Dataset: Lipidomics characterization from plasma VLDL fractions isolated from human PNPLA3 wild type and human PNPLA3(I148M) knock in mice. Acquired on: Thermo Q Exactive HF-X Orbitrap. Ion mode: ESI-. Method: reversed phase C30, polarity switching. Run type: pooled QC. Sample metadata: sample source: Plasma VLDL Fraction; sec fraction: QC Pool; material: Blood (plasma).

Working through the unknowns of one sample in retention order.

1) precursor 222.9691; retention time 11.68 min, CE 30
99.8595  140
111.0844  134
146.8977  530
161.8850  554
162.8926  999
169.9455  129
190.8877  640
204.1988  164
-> Likely inorganic or metal-containing ion.

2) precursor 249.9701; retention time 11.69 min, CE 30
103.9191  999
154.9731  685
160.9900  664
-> Likely inorganic or metal-containing ion. A better scan would help confirm this. The spectrum may be mixed.

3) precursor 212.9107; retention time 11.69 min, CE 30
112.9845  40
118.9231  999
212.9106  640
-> Likely inorganic or metal-containing ion.

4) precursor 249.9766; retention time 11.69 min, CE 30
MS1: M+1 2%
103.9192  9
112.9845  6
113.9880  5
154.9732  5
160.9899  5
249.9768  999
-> Likely inorganic or metal-containing ion.

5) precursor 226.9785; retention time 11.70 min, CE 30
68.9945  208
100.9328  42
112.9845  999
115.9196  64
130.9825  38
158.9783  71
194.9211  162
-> Likely inorganic or metal-containing ion.

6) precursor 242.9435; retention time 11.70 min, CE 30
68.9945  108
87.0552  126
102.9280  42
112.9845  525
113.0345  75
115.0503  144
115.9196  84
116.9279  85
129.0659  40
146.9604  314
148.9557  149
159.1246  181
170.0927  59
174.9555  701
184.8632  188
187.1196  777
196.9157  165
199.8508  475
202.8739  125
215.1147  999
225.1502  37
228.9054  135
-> No confident formula. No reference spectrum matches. The spectrum may be mixed.

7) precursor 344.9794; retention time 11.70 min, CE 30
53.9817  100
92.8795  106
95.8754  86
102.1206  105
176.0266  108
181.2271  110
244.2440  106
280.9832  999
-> Tentative formulas, best first: C16H11BrClN2- (41% of fragment height). The first would be C16H12BrClN2 as [M-H]-. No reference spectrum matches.

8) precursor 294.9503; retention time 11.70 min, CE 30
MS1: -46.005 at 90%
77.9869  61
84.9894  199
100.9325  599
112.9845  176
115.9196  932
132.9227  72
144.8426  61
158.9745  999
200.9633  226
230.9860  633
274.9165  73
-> Likely inorganic or metal-containing ion.

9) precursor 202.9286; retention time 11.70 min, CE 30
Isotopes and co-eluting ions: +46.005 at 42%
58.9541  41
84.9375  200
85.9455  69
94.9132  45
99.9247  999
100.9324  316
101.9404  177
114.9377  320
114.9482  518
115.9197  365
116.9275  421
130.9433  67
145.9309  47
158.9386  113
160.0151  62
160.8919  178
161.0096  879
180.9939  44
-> Likely inorganic or metal-containing ion.

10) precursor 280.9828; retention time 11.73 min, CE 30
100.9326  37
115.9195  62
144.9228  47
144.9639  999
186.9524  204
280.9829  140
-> Likely inorganic or metal-containing ion. The spectrum may be mixed.

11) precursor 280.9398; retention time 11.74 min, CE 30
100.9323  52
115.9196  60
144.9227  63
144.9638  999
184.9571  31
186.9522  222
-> Likely inorganic or metal-containing ion.

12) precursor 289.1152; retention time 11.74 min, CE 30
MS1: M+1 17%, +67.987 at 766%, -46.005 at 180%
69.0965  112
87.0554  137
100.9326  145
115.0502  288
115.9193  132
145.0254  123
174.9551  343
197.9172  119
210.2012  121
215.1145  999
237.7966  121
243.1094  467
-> Best ion formula, uncertain: C10H17N4O6-.
Peaks: 87.0554: C3H7N2O-; 115.0502: C4H7N2O2-; 145.0254: C4H5N2O4-; 215.1145: C8H15N4O3- (loss of C2H2O3); 243.1094: C9H15N4O4- (loss of CH2O2)

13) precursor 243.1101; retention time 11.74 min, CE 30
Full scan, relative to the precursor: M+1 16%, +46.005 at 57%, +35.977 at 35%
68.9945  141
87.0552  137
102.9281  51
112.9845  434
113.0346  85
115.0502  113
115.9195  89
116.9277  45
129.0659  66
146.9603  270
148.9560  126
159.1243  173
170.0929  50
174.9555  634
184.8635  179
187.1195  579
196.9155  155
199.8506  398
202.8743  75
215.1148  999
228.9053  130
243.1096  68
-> Best ion formula, uncertain: C9H15N4O4-. Another ion of the same compound would help confirm this. Some main peaks are unassigned, so the spectrum may be mixed.

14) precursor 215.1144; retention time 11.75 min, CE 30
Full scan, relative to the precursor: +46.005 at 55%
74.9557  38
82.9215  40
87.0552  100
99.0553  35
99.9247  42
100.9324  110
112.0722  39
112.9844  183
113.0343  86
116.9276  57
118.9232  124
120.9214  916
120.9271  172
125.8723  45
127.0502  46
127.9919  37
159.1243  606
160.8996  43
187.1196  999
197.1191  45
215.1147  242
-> Best ion formula, uncertain: C8H15N4O3-. Likely class: Carboxylic acids and derivatives.
Peaks: 127.0502: C5H7N2O2- (loss of C3H8N2O); 159.1243: C6H15N4O- (loss of C2O2); 187.1196: C7H15N4O2- (loss of CO); 215.1147: C8H15N4O3- precursor

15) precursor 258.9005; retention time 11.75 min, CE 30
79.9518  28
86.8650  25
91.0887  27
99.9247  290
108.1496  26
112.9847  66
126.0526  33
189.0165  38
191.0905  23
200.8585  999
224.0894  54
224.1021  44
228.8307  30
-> Likely inorganic or metal-containing ion.

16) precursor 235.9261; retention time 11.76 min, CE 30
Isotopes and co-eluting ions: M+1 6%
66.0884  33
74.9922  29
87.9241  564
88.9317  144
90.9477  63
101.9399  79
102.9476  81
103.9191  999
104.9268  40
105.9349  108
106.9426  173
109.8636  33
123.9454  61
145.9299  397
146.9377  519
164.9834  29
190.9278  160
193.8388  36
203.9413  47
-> Likely inorganic or metal-containing ion.

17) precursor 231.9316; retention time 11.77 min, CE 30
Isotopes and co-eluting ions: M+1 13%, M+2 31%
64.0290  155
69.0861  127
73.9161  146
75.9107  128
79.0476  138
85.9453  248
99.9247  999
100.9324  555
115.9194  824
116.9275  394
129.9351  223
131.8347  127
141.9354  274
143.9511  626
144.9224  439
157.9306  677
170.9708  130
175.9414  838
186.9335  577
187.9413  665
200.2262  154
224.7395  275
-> Likely inorganic or metal-containing ion.

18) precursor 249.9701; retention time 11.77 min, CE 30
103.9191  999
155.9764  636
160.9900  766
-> Likely inorganic or metal-containing ion. A better scan would help confirm this. The spectrum may be mixed.

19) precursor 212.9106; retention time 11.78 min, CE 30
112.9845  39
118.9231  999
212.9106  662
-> Likely inorganic or metal-containing ion.

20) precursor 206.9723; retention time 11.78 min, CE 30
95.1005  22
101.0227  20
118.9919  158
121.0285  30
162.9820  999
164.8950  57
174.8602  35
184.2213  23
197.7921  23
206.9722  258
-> Likely inorganic or metal-containing ion. A better scan would help confirm this.

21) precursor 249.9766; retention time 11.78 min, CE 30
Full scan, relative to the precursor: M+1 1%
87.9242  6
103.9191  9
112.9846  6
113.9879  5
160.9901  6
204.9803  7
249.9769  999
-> Likely inorganic or metal-containing ion.

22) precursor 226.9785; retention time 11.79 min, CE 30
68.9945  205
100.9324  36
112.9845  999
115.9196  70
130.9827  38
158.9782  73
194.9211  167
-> Likely inorganic or metal-containing ion. A better scan would help confirm this.
